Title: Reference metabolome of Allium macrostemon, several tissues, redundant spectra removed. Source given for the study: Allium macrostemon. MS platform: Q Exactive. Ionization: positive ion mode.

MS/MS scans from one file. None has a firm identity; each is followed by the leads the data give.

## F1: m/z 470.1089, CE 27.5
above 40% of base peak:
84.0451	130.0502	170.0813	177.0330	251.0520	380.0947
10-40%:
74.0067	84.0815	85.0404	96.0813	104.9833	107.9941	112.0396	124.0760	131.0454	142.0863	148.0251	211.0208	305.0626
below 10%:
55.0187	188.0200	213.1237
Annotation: Small ions: 170.0813 C8H12NO3+, 142.0863 C7H12NO2+, 130.0502 C5H8NO3+, 124.0760 C7H10NO+, 96.0813 C6H10N+.

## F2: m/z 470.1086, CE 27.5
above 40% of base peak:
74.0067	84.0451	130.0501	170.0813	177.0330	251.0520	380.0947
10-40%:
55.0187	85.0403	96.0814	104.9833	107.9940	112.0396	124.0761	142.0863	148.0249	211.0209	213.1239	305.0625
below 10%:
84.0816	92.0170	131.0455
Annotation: Small ions: 170.0813 C8H12NO3+, 142.0863 C7H12NO2+, 130.0501 C5H8NO3+, 124.0761 C7H10NO+, 96.0814 C6H10N+.

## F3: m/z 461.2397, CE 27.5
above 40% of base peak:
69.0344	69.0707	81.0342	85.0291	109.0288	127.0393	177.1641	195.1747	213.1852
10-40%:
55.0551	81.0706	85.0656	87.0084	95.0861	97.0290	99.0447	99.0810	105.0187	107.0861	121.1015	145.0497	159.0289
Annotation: Small ions: 159.0289 C6H7O5+, 145.0497 C6H9O4+, 127.0393 C6H7O3+, 109.0288 C6H5O2+, 95.0861 C7H11+.

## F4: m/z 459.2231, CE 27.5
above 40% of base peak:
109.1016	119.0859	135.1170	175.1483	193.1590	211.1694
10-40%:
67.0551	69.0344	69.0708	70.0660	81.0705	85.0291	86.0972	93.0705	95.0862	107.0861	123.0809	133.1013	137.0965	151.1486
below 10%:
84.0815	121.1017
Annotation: Losses from the precursor: C12H20O10 to 135.1170. Small ions: 135.1170 C10H15+, 133.1013 C10H13+, 119.0859 C9H11+, 109.1016 C8H13+, 107.0861 C8H11+.

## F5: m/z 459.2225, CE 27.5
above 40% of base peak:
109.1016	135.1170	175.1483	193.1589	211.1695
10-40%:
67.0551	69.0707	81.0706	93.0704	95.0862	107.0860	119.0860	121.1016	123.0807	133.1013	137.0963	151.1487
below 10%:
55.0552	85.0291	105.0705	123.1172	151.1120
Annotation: Losses from the precursor: C12H20O10 to 135.1170. Tentatively CC1=CC(=O)CC(C)(C)C1CCC(C)OC1OC(COC(=O)CC(=O)O)C(O)C(O)C1O or a related isomer (C22H34O10, [M+H]+). Class: Fatty Acyls. Confidence 0.68.
Structure candidates for C22H34O10 [M+H]+, most likely first: 68% CC1=CC(=O)CC(C)(C)C1CCC(C)OC1OC(COC(=O)CC(=O)O)C(O)C(O)C1O | 32% other

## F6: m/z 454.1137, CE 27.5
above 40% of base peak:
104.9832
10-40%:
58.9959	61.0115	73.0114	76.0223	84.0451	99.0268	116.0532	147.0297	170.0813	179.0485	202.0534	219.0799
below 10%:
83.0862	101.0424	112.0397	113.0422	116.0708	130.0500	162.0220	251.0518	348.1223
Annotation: Small ions: 170.0813 C8H12NO3+, 130.0500 C5H8NO3+, 116.0708 C5H10NO2+, 112.0397 C5H6NO2+.

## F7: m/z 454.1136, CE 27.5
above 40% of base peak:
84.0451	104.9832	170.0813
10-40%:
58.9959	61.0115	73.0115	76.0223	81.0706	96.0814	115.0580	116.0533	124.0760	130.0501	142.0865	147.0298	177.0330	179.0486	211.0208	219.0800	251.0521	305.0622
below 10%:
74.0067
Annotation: Small ions: 170.0813 C8H12NO3+, 142.0865 C7H12NO2+, 130.0501 C5H8NO3+, 124.0760 C7H10NO+, 96.0814 C6H10N+.

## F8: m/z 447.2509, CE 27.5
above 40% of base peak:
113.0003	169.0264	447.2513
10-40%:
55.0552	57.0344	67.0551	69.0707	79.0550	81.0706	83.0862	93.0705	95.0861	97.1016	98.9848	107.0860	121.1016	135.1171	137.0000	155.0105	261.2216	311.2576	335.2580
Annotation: Best ion formula, uncertain: C22H40O7P+. Confidence 0.58.
Structure candidates for C22H39O7P [M+H]+, most likely first: 15% CCC=CCC=CCC=CCCCCCCCC(=O)OCC(O)COP(=O)(O)OC (in silico) | 85% other

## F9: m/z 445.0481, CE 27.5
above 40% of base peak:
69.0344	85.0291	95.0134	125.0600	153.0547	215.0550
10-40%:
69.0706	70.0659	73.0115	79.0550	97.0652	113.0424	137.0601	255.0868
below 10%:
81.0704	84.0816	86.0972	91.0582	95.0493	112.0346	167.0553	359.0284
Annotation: Small ions: 153.0547 C8H9O3+, 137.0601 C8H9O2+, 125.0600 C7H9O2+, 97.0652 C6H9O+, 95.0134 C5H3O2+. Formula candidates: C15H17N4O8S2+ (score 0.30, explains 68%).

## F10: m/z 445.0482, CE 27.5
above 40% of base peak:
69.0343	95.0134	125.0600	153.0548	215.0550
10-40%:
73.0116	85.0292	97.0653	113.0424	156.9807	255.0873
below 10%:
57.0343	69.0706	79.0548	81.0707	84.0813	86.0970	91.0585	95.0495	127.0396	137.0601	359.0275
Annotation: Small ions: 153.0548 C8H9O3+, 125.0600 C7H9O2+, 97.0653 C6H9O+, 95.0134 C5H3O2+, 79.0548 C6H7+. Formula candidates: C15H17N4O8S2+ (score 0.27, explains 73%).

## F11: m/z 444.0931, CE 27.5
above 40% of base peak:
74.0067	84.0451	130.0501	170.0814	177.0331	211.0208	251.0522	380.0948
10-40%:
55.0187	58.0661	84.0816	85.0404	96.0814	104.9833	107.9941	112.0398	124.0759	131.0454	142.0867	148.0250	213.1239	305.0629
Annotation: Small ions: 170.0814 C8H12NO3+, 130.0501 C5H8NO3+, 124.0759 C7H10NO+, 112.0398 C5H6NO2+, 96.0814 C6H10N+.

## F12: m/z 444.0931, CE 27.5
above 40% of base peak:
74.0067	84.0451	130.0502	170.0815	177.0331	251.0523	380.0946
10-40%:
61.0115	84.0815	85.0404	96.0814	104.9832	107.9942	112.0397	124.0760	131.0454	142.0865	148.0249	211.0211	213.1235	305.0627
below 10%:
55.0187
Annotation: Small ions: 170.0815 C8H12NO3+, 142.0865 C7H12NO2+, 130.0502 C5H8NO3+, 124.0760 C7H10NO+, 96.0814 C6H10N+.

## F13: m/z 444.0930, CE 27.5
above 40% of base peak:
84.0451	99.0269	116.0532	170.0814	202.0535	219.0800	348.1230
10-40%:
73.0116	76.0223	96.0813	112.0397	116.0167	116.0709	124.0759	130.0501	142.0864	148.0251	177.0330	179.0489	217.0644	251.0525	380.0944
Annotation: Small ions: 170.0814 C8H12NO3+, 130.0501 C5H8NO3+, 116.0709 C5H10NO2+, 112.0397 C5H6NO2+, 96.0813 C6H10N+.

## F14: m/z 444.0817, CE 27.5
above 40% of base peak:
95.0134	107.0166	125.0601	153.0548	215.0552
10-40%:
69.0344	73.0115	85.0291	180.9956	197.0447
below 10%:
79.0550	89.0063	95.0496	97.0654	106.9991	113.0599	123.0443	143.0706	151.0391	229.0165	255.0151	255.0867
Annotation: Small ions: 153.0548 C8H9O3+, 125.0601 C7H9O2+, 123.0443 C7H7O2+, 95.0496 C6H7O+, 95.0134 C5H3O2+.

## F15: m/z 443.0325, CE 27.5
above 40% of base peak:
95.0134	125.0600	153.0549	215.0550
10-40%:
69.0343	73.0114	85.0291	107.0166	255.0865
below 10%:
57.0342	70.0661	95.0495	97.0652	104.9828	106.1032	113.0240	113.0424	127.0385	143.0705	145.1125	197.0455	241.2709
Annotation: Small ions: 153.0549 C8H9O3+, 125.0600 C7H9O2+, 97.0652 C6H9O+, 95.0495 C6H7O+, 95.0134 C5H3O2+. Formula candidates: C15H15N4O8S2+ (score 0.14, explains 69%).

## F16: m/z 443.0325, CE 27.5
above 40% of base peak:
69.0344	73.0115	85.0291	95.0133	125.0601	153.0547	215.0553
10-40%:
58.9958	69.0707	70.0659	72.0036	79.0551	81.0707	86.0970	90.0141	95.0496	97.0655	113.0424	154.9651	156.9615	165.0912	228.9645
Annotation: Small ions: 165.0912 C10H13O2+, 153.0547 C8H9O3+, 125.0601 C7H9O2+, 95.0496 C6H7O+, 95.0133 C5H3O2+.

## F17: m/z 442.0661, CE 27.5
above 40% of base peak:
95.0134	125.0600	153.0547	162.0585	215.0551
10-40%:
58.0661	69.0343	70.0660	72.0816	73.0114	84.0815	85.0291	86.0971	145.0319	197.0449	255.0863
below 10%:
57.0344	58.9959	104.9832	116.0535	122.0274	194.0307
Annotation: Small ions: 153.0547 C8H9O3+, 125.0600 C7H9O2+, 95.0134 C5H3O2+.

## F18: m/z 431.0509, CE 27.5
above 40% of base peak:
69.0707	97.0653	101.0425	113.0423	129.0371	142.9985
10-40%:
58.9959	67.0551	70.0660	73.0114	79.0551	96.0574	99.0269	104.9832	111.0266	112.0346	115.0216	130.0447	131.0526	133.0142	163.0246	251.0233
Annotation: Small ions: 97.0653 C6H9O+.

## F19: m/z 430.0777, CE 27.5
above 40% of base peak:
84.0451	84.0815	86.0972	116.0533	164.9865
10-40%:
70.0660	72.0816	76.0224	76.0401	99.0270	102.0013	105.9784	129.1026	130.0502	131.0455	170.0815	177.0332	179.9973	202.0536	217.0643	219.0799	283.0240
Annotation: Small ions: 170.0815 C8H12NO3+, 130.0502 C5H8NO3+, 129.1026 C6H13N2O+.

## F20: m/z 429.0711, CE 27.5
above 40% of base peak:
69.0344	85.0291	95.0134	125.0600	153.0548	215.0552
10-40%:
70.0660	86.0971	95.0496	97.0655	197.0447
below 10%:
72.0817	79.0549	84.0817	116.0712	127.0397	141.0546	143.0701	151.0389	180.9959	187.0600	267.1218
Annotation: Small ions: 153.0548 C8H9O3+, 125.0600 C7H9O2+, 116.0712 C5H10NO2+, 95.0496 C6H7O+, 95.0134 C5H3O2+. Formula candidates: C15H17N4O9S+ (score 0.30, explains 63%).

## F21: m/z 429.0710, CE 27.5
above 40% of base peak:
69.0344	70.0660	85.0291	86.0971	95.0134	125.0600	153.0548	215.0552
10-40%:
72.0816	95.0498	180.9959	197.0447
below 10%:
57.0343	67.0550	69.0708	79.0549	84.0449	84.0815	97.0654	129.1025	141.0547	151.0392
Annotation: Small ions: 153.0548 C8H9O3+, 129.1025 C6H13N2O+, 125.0600 C7H9O2+, 97.0654 C6H9O+, 95.0498 C6H7O+.

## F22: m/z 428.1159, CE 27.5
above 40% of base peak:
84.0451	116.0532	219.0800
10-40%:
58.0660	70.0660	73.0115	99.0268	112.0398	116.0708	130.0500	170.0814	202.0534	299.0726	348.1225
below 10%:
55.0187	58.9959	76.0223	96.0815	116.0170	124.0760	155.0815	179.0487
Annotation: Losses from the precursor: C5H7NO3 to 299.0726. Small ions: 170.0814 C8H12NO3+, 155.0815 C7H11N2O2+, 130.0500 C5H8NO3+, 116.0708 C5H10NO2+, 112.0398 C5H6NO2+.
